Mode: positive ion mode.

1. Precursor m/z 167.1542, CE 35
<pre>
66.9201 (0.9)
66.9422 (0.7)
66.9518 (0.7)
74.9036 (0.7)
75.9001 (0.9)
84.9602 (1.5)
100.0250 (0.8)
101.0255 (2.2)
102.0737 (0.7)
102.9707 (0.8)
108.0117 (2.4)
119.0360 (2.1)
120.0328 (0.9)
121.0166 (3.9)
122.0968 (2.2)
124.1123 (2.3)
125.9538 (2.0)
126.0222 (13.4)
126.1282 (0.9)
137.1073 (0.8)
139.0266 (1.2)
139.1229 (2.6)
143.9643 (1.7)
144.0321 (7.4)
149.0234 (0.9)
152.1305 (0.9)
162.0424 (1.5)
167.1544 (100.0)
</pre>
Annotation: Ion formula C10H19N2+; adduct and structure open. Another ion of the same compound would help confirm this. Retention time: 678 s.

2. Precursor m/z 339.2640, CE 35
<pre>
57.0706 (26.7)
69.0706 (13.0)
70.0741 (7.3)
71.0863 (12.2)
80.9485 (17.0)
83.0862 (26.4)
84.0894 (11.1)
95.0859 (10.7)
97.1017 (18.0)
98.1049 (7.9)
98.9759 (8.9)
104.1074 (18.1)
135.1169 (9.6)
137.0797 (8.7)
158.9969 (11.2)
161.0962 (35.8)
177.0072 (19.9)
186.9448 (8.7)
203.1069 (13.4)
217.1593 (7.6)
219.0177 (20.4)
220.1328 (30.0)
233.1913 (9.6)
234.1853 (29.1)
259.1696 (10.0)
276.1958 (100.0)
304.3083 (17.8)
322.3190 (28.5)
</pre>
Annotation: Tentative formulas, best first: C19H35N2O3+ 0.52. If right, neutral C19H34N2O3, [M+H]+. Under C19H35N2O3+: peaks explained: 276.1958 C17H26NO2+, 234.1853 C15H24NO+, 233.1913 C16H25O+, 161.0962 C11H13O+, 135.1169 C10H15+, 104.1074 C5H14NO+, 97.1017 C7H13+, 95.0859 C7H11+, 83.0862 C6H11+, 71.0863 C5H11+, 69.0706 C5H9+, 57.0706 C4H9+. Retention time: 678 s.

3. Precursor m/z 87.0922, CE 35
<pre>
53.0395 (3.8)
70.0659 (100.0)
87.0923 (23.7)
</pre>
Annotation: Likely formula C4H10N2 ([M+H]+, ion C4H11N2+). Estimated probability 0.87. Retention time: 677 s.
Fragment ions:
  70.0659 C4H8N+ (loss of NH3)
  87.0923 C4H11N2+ (precursor)

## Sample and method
Acquired on: Q Exactive
Time: 24 hours
Material: marine particulate matter on filter
Setting: Puget Sound seawater, 8 m depth, summer
Treatment: 13C7,15N-labelled homarine
Method: HILIC positive mode DDA
Dose: 90 nM
Latitude and longitude as deposited: 48.15 N, 123.01 W
Study: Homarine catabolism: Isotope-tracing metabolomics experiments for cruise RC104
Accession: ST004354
